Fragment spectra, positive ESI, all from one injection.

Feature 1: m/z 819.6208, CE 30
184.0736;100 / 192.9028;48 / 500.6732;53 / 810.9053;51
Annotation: Best ion formula, uncertain: C44H88N2O9P+. Another ion of the same compound would help confirm this. Retention time: 14.2 min.

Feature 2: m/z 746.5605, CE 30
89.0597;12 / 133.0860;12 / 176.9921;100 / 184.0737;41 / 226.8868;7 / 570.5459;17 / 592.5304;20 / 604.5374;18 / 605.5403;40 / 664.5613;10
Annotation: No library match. Formula: undetermined. Losses from the precursor: C2H8NO4P to 605.5403. Small ions: 133.0860 C6H13O3+, 89.0597 C4H9O2+. The spectrum may be mixed. Retention time: 14.4 min.

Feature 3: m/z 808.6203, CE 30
109.1022;10 / 146.1544;30 [C8H20NO+] / 146.9817;18 / 184.0735;100 [C5H15NO4P+] / 204.9146;10 / 348.7070;11
Annotation: Best ion formula, uncertain: C47H87NO7P+. Retention time: 14.3 min.

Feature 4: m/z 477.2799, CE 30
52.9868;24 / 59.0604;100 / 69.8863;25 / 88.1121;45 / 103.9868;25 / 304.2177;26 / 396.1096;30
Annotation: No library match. Formula: undetermined. Small ions: 88.1121 C5H14N+, 59.0604 C2H7N2+. The spectrum may be mixed. Retention time: 13.8 min.

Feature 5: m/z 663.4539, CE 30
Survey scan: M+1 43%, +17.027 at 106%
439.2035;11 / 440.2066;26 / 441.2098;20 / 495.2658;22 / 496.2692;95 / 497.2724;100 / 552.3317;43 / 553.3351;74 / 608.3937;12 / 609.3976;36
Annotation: Best ion formula, uncertain: C42H64O4P+. Much of the strong signal is not assigned to this ion. Retention time: 14.1 min.

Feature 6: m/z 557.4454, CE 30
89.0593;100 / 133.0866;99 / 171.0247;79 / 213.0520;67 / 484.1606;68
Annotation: Best ion formula, uncertain: C28H62NO9+. The selected precursor is its M+1 isotope peak. Retention time: 14.3 min.

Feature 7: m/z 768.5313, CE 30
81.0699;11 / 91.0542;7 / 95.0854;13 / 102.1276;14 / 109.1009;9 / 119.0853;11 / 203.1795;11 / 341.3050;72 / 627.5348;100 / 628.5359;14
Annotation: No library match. Formula: undetermined. Small ions: 119.0853 C9H11+, 109.1009 C8H13+, 102.1276 C6H16N+, 95.0854 C7H11+, 91.0542 C7H7+, 81.0699 C6H9+. Retention time: 14.2 min.

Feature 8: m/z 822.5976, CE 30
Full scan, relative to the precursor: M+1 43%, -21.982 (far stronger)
86.0964;18 [C5H12N+] / 141.9076;6 / 146.9815;100 [C2H5NaO4P+] / 184.0739;21 / 383.9257;6 / 617.5489;34 [C40H73O4+] / 639.5318;79 / 640.5444;9 / 763.5222;34 [C42H77NaO8P+] / 822.5914;31 [precursor]
Annotation: Best ion formula, uncertain: C45H86NNaO8P+. Retention time: 14.3 min.

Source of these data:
Organism: Caenorhabditis elegans
Acquired on: Thermo Orbitrap ID-X Tribrid
Time: day 1 adult
Method: positive mode lipidomics, C18
Genotype: osm-8(dr170) mutant
Material: whole worms (day 1 adults)
Medium: NGM plates with OP50, 51 mM NaCl
Run details: sample source: C.Elegans tissue
Study: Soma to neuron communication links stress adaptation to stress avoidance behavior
